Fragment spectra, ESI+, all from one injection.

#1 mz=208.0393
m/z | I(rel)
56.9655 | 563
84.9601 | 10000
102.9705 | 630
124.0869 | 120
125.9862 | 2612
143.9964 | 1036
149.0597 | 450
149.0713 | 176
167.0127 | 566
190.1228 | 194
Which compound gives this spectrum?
Likely inorganic or metal-containing ion. Retention 3348 s.

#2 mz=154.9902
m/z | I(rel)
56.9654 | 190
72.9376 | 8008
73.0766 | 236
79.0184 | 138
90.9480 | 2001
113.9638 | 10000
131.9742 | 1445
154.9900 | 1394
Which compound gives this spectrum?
Likely inorganic or metal-containing ion. Retention 3351 s.

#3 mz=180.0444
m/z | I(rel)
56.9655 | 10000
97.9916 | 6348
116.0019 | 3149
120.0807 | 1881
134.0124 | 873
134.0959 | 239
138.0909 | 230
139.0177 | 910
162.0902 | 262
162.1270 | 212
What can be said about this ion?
Probably not a sample metabolite as such: calcium adduct ion, CaC6H10N3O+. Retention 3348 s.

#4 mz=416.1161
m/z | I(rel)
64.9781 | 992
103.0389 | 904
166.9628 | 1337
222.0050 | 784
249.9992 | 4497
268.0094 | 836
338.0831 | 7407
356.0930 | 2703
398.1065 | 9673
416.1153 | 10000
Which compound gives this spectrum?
Neutral losses: H2O to 398.1065. Low-mass fragments fit 103.0389 C4H7O3+. No confident formula. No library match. Retention 3351 s.

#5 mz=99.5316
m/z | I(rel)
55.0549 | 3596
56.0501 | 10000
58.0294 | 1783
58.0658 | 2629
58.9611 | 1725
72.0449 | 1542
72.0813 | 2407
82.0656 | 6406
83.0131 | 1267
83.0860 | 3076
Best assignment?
No confident formula. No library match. Retention 3354 s.

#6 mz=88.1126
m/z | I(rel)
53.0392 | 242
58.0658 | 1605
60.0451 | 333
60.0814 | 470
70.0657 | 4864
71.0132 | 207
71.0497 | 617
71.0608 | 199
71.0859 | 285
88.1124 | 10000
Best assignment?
Ion C5H14N+, likely [M+H]+ of C5H13N; structure open. Retention 3352 s.

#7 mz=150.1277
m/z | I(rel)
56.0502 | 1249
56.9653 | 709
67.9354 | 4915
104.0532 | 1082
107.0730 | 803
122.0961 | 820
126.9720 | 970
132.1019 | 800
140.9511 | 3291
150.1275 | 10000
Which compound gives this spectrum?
Best ion formula, uncertain: C10H16N+. The call may need more than this one scan. Retention 3349 s.

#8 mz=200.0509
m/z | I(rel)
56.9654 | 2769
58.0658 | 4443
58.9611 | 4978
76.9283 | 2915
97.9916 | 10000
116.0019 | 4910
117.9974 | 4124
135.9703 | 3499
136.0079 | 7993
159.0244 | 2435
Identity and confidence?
No confident formula. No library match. Retention 3351 s.

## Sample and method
Mass spectrometer: Q Exactive Plus
Method: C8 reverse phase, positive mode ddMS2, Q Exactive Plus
Run type: blank
Title: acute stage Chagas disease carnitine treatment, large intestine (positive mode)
